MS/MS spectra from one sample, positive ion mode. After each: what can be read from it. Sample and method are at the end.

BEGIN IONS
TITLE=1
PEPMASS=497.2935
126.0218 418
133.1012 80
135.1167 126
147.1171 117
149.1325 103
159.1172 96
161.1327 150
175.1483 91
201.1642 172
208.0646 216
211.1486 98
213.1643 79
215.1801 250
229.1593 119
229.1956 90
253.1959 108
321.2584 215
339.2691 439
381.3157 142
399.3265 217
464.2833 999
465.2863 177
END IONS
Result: Ion formula C27H45O6S+; adduct and structure open. This scan alone may not settle the call. Estimated probability 0.97. Elutes at 5.4 min.
Peak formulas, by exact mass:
m/z 133.1012 C10H13+
m/z 135.1167 C10H15+
m/z 147.1171 C11H15+
m/z 149.1325 C11H17+
m/z 159.1172 C12H15+
m/z 161.1327 C12H17+
m/z 175.1483 C13H19+
m/z 201.1642 C15H21+
m/z 211.1486 C16H19+
m/z 213.1643 C16H21+
m/z 215.1801 C16H23+
m/z 229.1593 C16H21O+
m/z 229.1956 C17H25+
m/z 253.1959 C19H25+
m/z 321.2584 C24H33+ (loss of C3H12O6S)
m/z 399.3265 C27H43O2+ (loss of H2O4S)

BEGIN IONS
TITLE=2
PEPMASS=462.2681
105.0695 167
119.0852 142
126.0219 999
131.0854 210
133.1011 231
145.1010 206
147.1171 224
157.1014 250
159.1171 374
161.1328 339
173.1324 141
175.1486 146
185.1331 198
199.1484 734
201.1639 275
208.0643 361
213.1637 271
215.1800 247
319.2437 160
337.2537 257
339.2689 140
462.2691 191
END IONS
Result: Ion formula probably C26H40NO4S+. Estimated probability 0.64. Elutes at 5.3 min.
Peak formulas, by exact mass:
m/z 105.0695 C8H9+
m/z 119.0852 C9H11+
m/z 126.0219 C2H8NO3S+
m/z 131.0854 C10H11+
m/z 133.1011 C10H13+
m/z 145.1010 C11H13+
m/z 147.1171 C11H15+
m/z 157.1014 C12H13+
m/z 159.1171 C12H15+
m/z 161.1328 C12H17+
m/z 173.1324 C13H17+
m/z 175.1486 C13H19+
m/z 185.1331 C14H17+
m/z 199.1484 C15H19+
m/z 201.1639 C15H21+
m/z 208.0643 C7H14NO4S+
m/z 213.1637 C16H21+
m/z 215.1800 C16H23+
m/z 319.2437 C21H35S+ (loss of C5H5NO4)
m/z 339.2689 C24H35O+ (loss of C2H5NO3S)
m/z 462.2691 C26H40NO4S+ (precursor)

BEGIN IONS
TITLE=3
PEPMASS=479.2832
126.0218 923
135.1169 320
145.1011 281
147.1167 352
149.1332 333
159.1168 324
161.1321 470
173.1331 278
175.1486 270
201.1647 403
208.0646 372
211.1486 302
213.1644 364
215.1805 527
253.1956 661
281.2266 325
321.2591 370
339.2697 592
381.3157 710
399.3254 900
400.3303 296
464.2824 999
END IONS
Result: Ion formula probably C27H43O5S+. Another ion of the same compound would help confirm this. Estimated probability 0.89. Elutes at 5.5 min.
Peak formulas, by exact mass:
m/z 135.1169 C10H15+
m/z 145.1011 C11H13+
m/z 147.1167 C11H15+
m/z 149.1332 C11H17+
m/z 159.1168 C12H15+
m/z 161.1321 C12H17+
m/z 173.1331 C13H17+
m/z 175.1486 C13H19+
m/z 201.1647 C15H21+
m/z 211.1486 C16H19+
m/z 213.1644 C16H21+
m/z 215.1805 C16H23+
m/z 253.1956 C19H25+
m/z 281.2266 C21H29+ (loss of C6H14O5S)
m/z 381.3157 C27H41O+ (loss of H2O4S)
m/z 399.3254 C27H43O2+ (loss of SO3)

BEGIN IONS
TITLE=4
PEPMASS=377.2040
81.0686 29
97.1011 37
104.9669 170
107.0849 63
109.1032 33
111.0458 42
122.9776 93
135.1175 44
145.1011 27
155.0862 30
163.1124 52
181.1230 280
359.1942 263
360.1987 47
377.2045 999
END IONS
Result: Small ions: 163.1124 C11H15O+, 155.0862 C12H11+, 145.1011 C11H13+, 135.1175 C10H15+, 107.0849 C8H11+, 97.1011 C7H13+. Elutes at 5.5 min.

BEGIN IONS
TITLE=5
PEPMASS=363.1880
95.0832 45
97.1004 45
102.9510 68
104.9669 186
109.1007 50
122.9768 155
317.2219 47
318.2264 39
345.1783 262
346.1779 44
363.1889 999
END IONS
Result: Small ions: 109.1007 C8H13+, 97.1004 C7H13+. Elutes at 5.3 min.

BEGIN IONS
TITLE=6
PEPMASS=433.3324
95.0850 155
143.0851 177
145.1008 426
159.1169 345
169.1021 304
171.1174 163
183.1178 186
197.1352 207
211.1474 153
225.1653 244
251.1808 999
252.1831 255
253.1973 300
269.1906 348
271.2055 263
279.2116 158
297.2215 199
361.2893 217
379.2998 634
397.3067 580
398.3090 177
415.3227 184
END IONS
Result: Precursor loses 3 H2O to 379.2998. Small ions: 171.1174 C13H15+, 159.1169 C12H15+, 145.1008 C11H13+, 143.0851 C11H11+, 95.0850 C7H11+. Elutes at 5.2 min.

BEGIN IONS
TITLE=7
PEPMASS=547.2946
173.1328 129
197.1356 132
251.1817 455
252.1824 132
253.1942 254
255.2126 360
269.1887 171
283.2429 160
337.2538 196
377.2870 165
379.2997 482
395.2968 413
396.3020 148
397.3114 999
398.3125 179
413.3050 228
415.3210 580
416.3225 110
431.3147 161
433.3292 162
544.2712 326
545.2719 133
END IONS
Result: Ion formula probably C27H47O9S+. Estimated probability 0.80. Elutes at 5.0 min.
Peak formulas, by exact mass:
m/z 173.1328 C13H17+
m/z 197.1356 C12H21S+
m/z 251.1817 C16H27S+
m/z 253.1942 C19H25+
m/z 255.2126 C16H31S+
m/z 269.1887 C19H25O+
m/z 283.2429 C21H31+
m/z 395.2968 C24H43O2S+ (loss of C3H4O7)
m/z 397.3114 C24H45O2S+ (loss of C3H2O7)
m/z 415.3210 C24H47O3S+ (loss of C3O6)

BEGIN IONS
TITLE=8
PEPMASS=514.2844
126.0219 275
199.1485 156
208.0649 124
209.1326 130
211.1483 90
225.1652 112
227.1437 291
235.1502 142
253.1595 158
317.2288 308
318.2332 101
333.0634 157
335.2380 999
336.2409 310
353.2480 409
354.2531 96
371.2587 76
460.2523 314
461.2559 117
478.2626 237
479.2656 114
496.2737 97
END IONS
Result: [M+H]+ of C26H43NO7S; best candidate, uncertain: 7-oxo-taurodeoxycholate, CC(CCC(=O)NCCS(=O)(=O)O)C1CCC2C3C(=O)CC4CC(O)CCC4(C)C3CC(O)C12C. Estimated probability 0.70. Elutes at 4.8 min.
Chance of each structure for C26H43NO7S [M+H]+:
7-oxo-taurodeoxycholate, CC(CCC(=O)NCCS(=O)(=O)O)C1CCC2C3C(=O)CC4CC(O)CCC4(C)C3CC(O)C12C: 70%
other: 30%
Peak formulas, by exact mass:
m/z 126.0219 C2H8NO3S+
m/z 199.1485 C15H19+
m/z 209.1326 C16H17+
m/z 211.1483 C16H19+
m/z 227.1437 C16H19O+
m/z 235.1502 C15H23S+
m/z 253.1595 C18H21O+
m/z 317.2288 C21H33S+ (loss of C5H11NO7)
m/z 353.2480 C24H33O2+ (loss of C2H11NO5S)
m/z 371.2587 C24H35O3+ (loss of C2H9NO4S)
m/z 460.2523 C26H38NO4S+ (loss of 3 H2O)
m/z 478.2626 C26H40NO5S+ (loss of 2 H2O)
m/z 496.2737 C26H42NO6S+ (loss of H2O)

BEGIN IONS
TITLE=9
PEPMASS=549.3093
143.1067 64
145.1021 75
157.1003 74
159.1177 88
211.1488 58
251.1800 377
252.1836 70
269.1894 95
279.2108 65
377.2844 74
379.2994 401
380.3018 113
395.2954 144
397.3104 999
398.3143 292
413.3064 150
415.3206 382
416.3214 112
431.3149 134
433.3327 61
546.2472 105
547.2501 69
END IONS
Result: Ion formula probably C27H49O9S+. Another ion of the same compound would help confirm this. Elutes at 4.7 min.

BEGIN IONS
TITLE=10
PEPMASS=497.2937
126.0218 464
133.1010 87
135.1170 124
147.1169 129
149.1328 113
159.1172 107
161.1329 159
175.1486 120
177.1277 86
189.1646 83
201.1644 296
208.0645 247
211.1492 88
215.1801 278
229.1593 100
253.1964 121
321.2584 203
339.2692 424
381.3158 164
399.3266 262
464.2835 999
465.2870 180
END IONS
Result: Ion formula C27H45O6S+; adduct and structure open. This scan alone may not settle the call. Estimated probability 0.97. Elutes at 5.4 min.
Peak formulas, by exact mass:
m/z 133.1010 C10H13+
m/z 135.1170 C10H15+
m/z 147.1169 C11H15+
m/z 149.1328 C11H17+
m/z 159.1172 C12H15+
m/z 161.1329 C12H17+
m/z 175.1486 C13H19+
m/z 177.1277 C12H17O+
m/z 189.1646 C14H21+
m/z 201.1644 C15H21+
m/z 211.1492 C16H19+
m/z 215.1801 C16H23+
m/z 229.1593 C16H21O+
m/z 321.2584 C24H33+ (loss of C3H12O6S)
m/z 381.3158 C24H45OS+ (loss of C3O5)
m/z 399.3266 C27H43O2+ (loss of H2O4S)

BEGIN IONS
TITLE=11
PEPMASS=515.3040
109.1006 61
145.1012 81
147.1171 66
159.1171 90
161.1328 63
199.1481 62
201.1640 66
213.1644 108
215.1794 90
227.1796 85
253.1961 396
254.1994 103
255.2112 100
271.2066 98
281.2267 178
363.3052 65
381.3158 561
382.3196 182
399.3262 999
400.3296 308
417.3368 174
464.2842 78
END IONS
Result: Ion formula C27H47O7S+; adduct and structure open. Elutes at 5.4 min.

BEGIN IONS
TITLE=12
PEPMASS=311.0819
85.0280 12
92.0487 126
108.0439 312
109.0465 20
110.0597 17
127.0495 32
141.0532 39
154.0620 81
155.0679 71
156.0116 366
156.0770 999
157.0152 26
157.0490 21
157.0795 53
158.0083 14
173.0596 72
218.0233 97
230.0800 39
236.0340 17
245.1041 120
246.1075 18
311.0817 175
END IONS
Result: Likely Sulfadimethoxine, COc1cc(NS(=O)(=O)c2ccc(N)cc2)nc(OC)n1 (C12H14N4O4S, [M+H]+). Estimated probability 0.79. Elutes at 4.8 min.
Chance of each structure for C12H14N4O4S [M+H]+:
Sulfadimethoxine, COc1cc(NS(=O)(=O)c2ccc(N)cc2)nc(OC)n1: 79%
sulphamoprine, COc1cc(OC)nc(NS(=O)(=O)c2ccc(N)cc2)n1: 9%
Sulfadoxine, COc1ncnc(NS(=O)(=O)c2ccc(N)cc2)c1OC: 5%
other: 7%
Peak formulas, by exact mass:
m/z 92.0487 C6H6N+ from *c1ccc(N)cc1
m/z 108.0439 C6H6NO+
m/z 156.0116 C6H6NO2S+ from *S(=O)(=O)c1ccc(N)cc1
m/z 156.0770 C6H10N3O2+ from *Nc1cc(OC)nc(OC)n1
m/z 218.0233 C6H8N3O4S+ from *S(=O)(=O)Nc1cc(OC)nc(OC)n1
m/z 245.1041 C12H13N4O2+ (loss of H2O2S)
m/z 311.0817 C12H15N4O4S+ (precursor)

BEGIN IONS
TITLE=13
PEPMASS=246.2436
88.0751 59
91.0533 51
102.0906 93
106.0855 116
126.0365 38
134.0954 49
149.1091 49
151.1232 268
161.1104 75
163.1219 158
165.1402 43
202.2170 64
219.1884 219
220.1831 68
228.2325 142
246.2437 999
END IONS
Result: Ion formula C14H32NO2+; adduct and structure open. Elutes at 4.9 min.

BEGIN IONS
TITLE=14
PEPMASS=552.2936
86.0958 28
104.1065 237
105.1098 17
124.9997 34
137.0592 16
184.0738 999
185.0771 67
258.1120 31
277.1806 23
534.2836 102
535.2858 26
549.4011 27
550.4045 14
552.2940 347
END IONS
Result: Precursor loses H2O to 534.2836. Ranked ion formulas (unconfirmed): C30H43NNaO7+ (score 0.81, explains 83%); C27H42N3O9+ (score 0.16, explains 83%). Top candidate: [M+Na]+ of C30H43NO7. If C30H43NNaO7+: main product ions: 534.2836 C30H41NNaO6+, 184.0738 C10H11NNaO+, 104.1065 C5H14NO+. Elutes at 4.8 min.

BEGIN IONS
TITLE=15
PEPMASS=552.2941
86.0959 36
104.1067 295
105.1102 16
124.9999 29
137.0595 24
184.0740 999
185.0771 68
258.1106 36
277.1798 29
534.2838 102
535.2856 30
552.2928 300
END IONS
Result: Precursor loses H2O to 534.2838. Small ions: 104.1067 C5H14NO+. Elutes at 4.8 min.

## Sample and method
Species: Kyphosus hawaiiensis
Acquired on: maXis
Preparation in this study: Gut section extracts analysed by untargeted LC-MS/MS on a maXis qTOF instrument; extraction blanks included.
Setting: farmed
Material: gut (foregut or midgut)
Treatment: Gracilaria diet
Title: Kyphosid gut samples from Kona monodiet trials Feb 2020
Keywords: fish, seaweed, digestion, metabolomics
